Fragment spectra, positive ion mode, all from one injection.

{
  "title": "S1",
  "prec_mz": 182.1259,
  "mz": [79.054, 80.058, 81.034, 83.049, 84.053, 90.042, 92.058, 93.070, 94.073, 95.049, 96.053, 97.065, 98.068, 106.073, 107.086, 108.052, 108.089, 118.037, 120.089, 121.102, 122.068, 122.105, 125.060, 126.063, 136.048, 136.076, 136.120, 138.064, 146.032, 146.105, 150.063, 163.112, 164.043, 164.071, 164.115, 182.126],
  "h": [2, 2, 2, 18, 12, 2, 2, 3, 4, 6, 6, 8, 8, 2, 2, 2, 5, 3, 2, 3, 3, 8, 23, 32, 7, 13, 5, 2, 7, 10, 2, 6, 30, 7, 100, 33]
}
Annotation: Ion formula C11H17O2+; adduct and structure open. What was isolated is the M+1 isotope of that ion. tR 8.6 min.

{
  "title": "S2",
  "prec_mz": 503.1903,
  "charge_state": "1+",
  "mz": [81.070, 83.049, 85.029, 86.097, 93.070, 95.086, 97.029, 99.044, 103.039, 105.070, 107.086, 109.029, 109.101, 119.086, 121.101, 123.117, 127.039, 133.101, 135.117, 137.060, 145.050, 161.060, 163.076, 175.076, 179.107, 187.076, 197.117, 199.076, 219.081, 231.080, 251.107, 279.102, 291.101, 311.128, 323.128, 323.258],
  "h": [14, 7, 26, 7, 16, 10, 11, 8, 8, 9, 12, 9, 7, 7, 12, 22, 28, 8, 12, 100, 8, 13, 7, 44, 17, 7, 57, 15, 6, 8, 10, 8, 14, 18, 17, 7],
  "annotation": ["C6H9+", "C5H7O+", "C4H5O2+", "", "C7H9+", "C7H11+", "C5H5O2+", "C5H7O2+", "C4H7O3+", "C8H9+", "C8H11+", "C6H5O2+", "C8H13+", "C9H11+", "C9H13+", "C9H15+", "C6H7O3+", "C10H13+", "C10H15+", "C8H9O2+", "C6H9O4+", "C10H9O2+", "C10H11O2+", "C11H11O2+", "C11H15O2+", "C12H11O2+", "C11H17O3+", "C13H11O2+", "C16H11O+", "C17H11O+", "C17H15O2+", "C18H15O3+", "C19H15O3+", "C19H19O4+ (C7H12O6 lost)", "C20H19O4+ (C6H12O6 lost)", ""]
}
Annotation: [M+H-H2O]+ of C26H32O11; a weak lead is Dehydrodiconiferyl alcohol 4-O-beta-D-glucopyranoside, COc1cc(C2Oc3c(OC)cc(C=CCO)cc3C2CO)ccc1OC1OC(CO)C(O)C(O)C1O or something close to it. A better scan would help confirm this. tR 8.7 min.
Candidates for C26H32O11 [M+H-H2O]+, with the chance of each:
Dehydrodiconiferyl alcohol 4-O-beta-D-glucopyranoside, COc1cc(C2Oc3c(OC)cc(C=CCO)cc3C2CO)ccc1OC1OC(CO)C(O)C(O)C1O (36%)
not listed (64%)

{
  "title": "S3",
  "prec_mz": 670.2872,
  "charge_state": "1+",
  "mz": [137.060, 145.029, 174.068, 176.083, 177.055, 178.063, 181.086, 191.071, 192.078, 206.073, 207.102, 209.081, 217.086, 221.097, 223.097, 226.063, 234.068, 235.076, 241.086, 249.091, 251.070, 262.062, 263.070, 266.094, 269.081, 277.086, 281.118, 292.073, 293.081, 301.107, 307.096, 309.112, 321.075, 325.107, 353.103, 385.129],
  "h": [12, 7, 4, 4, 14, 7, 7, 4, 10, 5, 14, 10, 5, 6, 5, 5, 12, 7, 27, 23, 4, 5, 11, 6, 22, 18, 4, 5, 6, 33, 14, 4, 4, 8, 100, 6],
  "annotation": ["C8H9O2+", "C9H5O2+", "", "", "C10H9O3+", "", "C10H13O3+", "C11H11O3+", "C11H12O3+•", "", "C12H15O3+", "C11H13O4+", "C13H13O3+", "", "C12H15O4+", "", "C16H10O2+•", "C16H11O2+", "C15H13O3+", "C17H13O2+", "C16H11O3+", "", "C17H11O3+", "", "C16H13O4+", "C18H13O3+", "C18H17O3+", "", "C18H13O4+", "C17H17O5+", "C19H15O4+", "C19H17O4+", "C19H13O5+", "C19H17O5+", "C20H17O6+", "C21H21O7+"]
}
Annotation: Ion C35H44NO12+, likely [M+NH4]+ of C35H40O12; structure open. tR 8.6 min.

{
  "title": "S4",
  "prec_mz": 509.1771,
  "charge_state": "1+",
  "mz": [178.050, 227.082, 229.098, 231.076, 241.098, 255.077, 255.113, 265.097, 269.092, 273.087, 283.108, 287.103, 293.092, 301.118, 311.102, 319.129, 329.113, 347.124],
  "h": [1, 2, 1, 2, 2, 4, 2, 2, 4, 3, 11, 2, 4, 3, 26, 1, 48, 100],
  "annotation": ["", "", "", "", "", "C14H11N2O3+", "", "", "C15H13N2O3+", "", "C16H15N2O3+", "", "", "", "C17H15N2O4+ (C6H14O7 lost)", "", "C17H17N2O5+ (C6H12O6 lost)", "C17H19N2O6+ (C6H10O5 lost)"]
}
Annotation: Ion C23H29N2O11+, likely [M+H]+ of C23H28N2O11; structure open. A better scan would help confirm this. tR 8.6 min.

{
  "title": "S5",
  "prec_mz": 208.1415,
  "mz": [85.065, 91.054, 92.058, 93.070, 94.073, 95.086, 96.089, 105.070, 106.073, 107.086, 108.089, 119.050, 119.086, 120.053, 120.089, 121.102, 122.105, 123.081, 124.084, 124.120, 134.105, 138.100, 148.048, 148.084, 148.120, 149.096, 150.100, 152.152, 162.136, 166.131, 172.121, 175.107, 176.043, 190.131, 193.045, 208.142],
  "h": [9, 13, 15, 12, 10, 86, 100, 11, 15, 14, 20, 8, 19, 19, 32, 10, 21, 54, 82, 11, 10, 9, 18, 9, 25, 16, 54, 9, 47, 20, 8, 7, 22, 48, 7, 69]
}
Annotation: Ion formula C13H19O2+; adduct and structure open. What was isolated is the M+1 isotope of that ion. tR 8.7 min.

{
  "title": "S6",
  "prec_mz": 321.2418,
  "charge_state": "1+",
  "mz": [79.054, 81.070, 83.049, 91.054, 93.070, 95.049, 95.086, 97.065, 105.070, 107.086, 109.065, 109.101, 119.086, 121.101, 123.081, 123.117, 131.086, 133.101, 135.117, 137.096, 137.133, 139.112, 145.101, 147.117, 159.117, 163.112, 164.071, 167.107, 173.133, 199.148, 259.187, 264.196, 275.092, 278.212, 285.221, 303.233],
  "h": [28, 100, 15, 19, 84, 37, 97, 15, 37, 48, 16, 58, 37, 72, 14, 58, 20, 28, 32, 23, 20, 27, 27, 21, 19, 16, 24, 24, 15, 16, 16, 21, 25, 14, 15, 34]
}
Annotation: Losses from the precursor: 2 H2O to 285.221. Small ions: 173.133 C13H17+, 159.117 C12H15+, 147.117 C11H15+, 145.101 C11H13+, 139.112 C9H15O+, 137.133 C10H17+, 137.096 C9H13O+, 135.117 C10H15+, 133.101 C10H13+, 131.086 C10H11+, 123.117 C9H15+, 123.081 C8H11O+, 121.101 C9H13+, 119.086 C9H11+, 109.101 C8H13+, 109.065 C7H9O+, 107.086 C8H11+, 105.070 C8H9+, 97.065 C6H9O+, 95.086 C7H11+, 95.049 C6H7O+, 93.070 C7H9+, 91.054 C7H7+, 83.049 C5H7O+, 81.070 C6H9+, 79.054 C6H7+. Often a marker: 91.054 (benzyl or tropylium); isomers are possible. tR 8.6 min.

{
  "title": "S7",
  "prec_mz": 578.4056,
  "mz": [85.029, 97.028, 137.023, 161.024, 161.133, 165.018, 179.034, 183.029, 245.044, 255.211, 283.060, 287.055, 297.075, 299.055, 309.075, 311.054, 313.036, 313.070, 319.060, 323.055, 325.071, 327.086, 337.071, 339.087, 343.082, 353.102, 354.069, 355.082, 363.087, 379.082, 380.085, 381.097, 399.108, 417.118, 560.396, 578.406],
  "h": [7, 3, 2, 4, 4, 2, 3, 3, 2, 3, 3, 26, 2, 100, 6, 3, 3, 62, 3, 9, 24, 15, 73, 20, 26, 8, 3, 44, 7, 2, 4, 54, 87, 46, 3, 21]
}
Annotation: Ion formula probably C33H56NO7+. Much of the strong signal is not assigned to this ion. tR 8.6 min.

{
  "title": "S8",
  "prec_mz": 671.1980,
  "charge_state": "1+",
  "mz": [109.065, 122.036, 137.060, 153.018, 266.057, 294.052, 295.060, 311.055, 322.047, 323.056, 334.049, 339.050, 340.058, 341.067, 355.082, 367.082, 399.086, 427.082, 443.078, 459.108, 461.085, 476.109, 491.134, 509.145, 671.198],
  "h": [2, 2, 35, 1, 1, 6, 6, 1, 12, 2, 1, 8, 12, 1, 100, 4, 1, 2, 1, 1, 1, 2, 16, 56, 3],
  "annotation": ["", "", "C8H9O2+", "", "", "", "C17H11O5+", "", "C18H10O6+•", "", "", "C18H11O7+", "C18H12O7+•", "", "C19H15O7+", "C20H15O7+", "", "", "", "", "", "", "C27H23O9+ (C6H12O6 lost)", "C27H25O10+ (C6H10O5 lost)", "precursor"]
}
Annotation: Ion C33H35O15+, likely [M+H]+ of C33H34O15; structure open. tR 8.7 min.

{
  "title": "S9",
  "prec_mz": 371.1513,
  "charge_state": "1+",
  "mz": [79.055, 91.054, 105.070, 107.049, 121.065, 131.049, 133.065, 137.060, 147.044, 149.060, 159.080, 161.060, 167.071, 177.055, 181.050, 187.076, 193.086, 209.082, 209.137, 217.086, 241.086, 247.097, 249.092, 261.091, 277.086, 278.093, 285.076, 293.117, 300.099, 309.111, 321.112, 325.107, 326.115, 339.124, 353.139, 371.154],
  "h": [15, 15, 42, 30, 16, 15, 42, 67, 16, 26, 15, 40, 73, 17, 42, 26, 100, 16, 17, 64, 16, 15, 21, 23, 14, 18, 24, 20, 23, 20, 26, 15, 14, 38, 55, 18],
  "annotation": ["C6H7+", "C7H7+", "C8H9+", "C7H7O+", "C8H9O+", "C9H7O+", "C9H9O+", "C8H9O2+", "C9H7O2+", "C9H9O2+", "C11H11O+", "C10H9O2+", "C9H11O3+", "C10H9O3+ (C11H14O3 lost)", "C9H9O4+ (C12H14O2 lost)", "C12H11O2+ (C9H12O4 lost)", "C11H13O3+ (C10H10O3 lost)", "C11H13O4+ (C10H10O2 lost)", "", "C13H13O3+ (C8H10O3 lost)", "C15H13O3+ (C6H10O3 lost)", "C14H15O4+ (C7H8O2 lost)", "C17H13O2+ (C4H10O4 lost)", "C18H13O2+ (C3H10O4 lost)", "C18H13O3+ (C3H10O3 lost)", "C18H14O3+•", "C16H13O5+ (C5H10O lost)", "C19H17O3+ (C2H6O3 lost)", "C17H16O5+•", "C19H17O4+ (C2H6O2 lost)", "C20H17O4+ (CH6O2 lost)", "C19H17O5+ (C2H6O lost)", "C19H18O5+•", "C20H19O5+ (CH4O lost)", "C21H21O5+ (H2O lost)", ""]
}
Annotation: Ion formula probably C21H23O6+. tR 8.5 min.

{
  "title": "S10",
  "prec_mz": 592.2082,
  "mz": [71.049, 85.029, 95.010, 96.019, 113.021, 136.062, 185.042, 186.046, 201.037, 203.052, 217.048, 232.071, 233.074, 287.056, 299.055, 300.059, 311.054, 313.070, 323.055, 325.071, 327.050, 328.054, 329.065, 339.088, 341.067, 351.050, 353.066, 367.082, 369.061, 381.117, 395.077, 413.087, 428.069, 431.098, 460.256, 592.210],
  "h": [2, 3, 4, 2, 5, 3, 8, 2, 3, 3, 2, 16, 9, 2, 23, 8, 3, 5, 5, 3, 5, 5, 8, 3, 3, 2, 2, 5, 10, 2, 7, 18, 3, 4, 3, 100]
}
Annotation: Ion formula probably C27H36NaO13+. What was isolated is the M+1 isotope of that ion. tR 8.5 min.

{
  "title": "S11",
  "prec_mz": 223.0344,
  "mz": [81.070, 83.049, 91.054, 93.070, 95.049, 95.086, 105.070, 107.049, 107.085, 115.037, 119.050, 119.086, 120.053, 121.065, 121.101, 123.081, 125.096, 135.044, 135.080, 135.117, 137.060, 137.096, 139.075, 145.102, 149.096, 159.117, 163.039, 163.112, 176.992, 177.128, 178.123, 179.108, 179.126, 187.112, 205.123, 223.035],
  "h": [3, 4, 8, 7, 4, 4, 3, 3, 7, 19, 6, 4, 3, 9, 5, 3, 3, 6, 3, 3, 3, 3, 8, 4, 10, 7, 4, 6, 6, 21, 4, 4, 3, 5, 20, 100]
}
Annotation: Ion formula probably C5H13NaO6P+. A better scan would help confirm this. tR 8.6 min.

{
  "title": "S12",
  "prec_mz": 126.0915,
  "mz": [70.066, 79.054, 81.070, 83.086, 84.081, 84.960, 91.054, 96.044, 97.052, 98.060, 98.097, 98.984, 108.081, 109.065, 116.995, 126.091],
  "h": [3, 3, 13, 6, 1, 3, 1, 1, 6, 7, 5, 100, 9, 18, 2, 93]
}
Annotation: Ion formula C7H12NO+; adduct and structure open. tR 8.6 min.

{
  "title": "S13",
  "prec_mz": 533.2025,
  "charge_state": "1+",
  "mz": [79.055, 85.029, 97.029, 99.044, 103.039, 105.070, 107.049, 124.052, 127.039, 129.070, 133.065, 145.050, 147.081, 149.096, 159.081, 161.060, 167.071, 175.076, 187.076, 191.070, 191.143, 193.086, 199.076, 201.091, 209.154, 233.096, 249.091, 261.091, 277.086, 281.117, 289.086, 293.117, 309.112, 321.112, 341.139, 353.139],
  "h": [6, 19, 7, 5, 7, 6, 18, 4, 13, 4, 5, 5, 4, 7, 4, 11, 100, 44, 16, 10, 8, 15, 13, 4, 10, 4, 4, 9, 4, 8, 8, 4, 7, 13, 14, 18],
  "annotation": ["C6H7+", "C4H5O2+", "C5H5O2+", "C5H7O2+", "C4H7O3+", "C8H9+", "C7H7O+", "", "C6H7O3+", "C10H9+", "C9H9O+", "C6H9O4+", "", "C10H13O+", "C11H11O+", "C10H9O2+", "C9H11O3+", "C11H11O2+", "C12H11O2+", "C11H11O3+", "C13H19O+", "C11H13O3+", "C13H11O2+", "", "C13H21O2+", "C17H13O+", "C17H13O2+", "C18H13O2+", "", "C18H17O3+", "C19H13O3+", "C19H17O3+", "C19H17O4+", "C20H17O4+", "C20H21O5+ (C7H12O6 lost)", "C21H21O5+ (C6H12O6 lost)"]
}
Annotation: [M+H-H2O]+ of C27H34O12; a weak lead is COc1cc(C2Oc3c(OC)cc(C=CCO)cc3C2COC2OC(CO)C(O)C(O)C2O)cc(OC)c1O or something close to it. Class: 2-arylbenzofuran flavonoids. tR 8.7 min.

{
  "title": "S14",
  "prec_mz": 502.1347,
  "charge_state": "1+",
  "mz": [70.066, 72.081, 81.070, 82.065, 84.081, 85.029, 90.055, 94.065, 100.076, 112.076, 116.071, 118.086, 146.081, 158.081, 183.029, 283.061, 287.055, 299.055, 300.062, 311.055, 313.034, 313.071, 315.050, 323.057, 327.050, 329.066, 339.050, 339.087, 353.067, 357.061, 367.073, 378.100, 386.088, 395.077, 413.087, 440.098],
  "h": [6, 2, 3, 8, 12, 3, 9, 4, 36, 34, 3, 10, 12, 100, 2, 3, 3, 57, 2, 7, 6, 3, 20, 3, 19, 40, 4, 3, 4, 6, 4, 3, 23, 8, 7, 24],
  "annotation": ["C4H8N+", "", "", "C5H8N+", "C5H10N+", "", "C3H8NO2+", "C6H8N+", "C5H10NO+", "C6H10NO+", "", "C5H12NO2+", "C6H12NO3+", "C7H12NO3+", "", "", "", "C16H11O6+", "", "C17H11O6+ (C7H13NO5 lost)", "C16H9O7+ (C8H15NO4 lost)", "", "C16H11O7+ (C8H13NO4 lost)", "", "C17H11O7+ (C7H13NO4 lost)", "C17H13O7+ (C7H11NO4 lost)", "C18H11O7+ (C6H13NO4 lost)", "", "C19H13O7+ (C5H11NO4 lost)", "C18H13O8+ (C6H11NO3 lost)", "", "", "C19H16NO8+ (C5H8O3 lost)", "C21H15O8+ (C3H9NO3 lost)", "C21H17O9+ (C3H7NO2 lost)", "C22H18NO9+ (C2H6O2 lost)"]
}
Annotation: Ion C24H24NO11+, likely [M+H]+ of C24H23NO11; structure open. tR 8.6 min.

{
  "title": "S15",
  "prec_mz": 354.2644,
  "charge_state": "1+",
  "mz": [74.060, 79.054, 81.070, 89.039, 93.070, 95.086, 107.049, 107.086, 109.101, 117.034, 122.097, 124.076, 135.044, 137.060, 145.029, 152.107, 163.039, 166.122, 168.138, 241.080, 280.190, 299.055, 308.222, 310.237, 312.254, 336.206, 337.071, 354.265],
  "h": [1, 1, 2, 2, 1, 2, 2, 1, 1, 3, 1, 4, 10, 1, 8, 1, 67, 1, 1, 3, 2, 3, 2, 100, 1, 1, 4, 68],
  "annotation": ["", "", "", "", "", "", "", "", "", "", "", "", "C8H7O2+", "", "C9H5O2+", "", "C9H7O3+ (C11H29NO lost)", "", "", "", "", "", "", "C18H32NO3+ (C2H4O lost)", "", "", "", "precursor"]
}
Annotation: Ion formula probably C20H36NO4+. tR 8.5 min.

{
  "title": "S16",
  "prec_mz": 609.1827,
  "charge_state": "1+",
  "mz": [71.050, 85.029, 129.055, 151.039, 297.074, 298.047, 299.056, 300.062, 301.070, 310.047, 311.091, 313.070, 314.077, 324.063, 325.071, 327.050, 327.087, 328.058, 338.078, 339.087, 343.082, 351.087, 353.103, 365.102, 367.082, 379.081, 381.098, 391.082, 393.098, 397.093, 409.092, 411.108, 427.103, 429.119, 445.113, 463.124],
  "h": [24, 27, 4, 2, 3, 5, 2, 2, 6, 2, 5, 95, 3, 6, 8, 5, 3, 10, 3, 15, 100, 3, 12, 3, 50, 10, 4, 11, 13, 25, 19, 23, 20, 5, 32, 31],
  "annotation": ["C4H7O+", "C4H5O2+", "C6H9O3+", "", "", "", "", "", "C16H13O6+", "", "C18H15O5+", "C17H13O6+", "", "", "C18H13O6+", "C17H11O7+", "", "C17H12O7+•", "", "C19H15O6+", "C18H15O7+", "", "C20H17O6+", "", "C20H15O7+", "", "", "", "", "C21H17O8+", "", "C22H19O8+ (C6H14O7 lost)", "C22H19O9+ (C6H14O6 lost)", "C22H21O9+ (C6H12O6 lost)", "C22H21O10+ (C6H12O5 lost)", "C22H23O11+ (C6H10O4 lost)"]
}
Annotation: [M+H]+ of C28H32O15; a weak lead is COc1cc2oc(-c3ccc(O)c(O)c3)cc(=O)c2c(O)c1C1OC(CO)C(O)C(O)C1OC1OC(C)C(O)C(O)C1O or something close to it. Class: Flavonoids. tR 8.5 min.

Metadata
Organism listed for the study: Solanum lycopersicum
Mass spectrometer: Q Exactive
Method: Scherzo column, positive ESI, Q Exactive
Material: soil
Extract: methanol-water (1:1)
Data set: Tomato Endophyte Positive Mode
Accession: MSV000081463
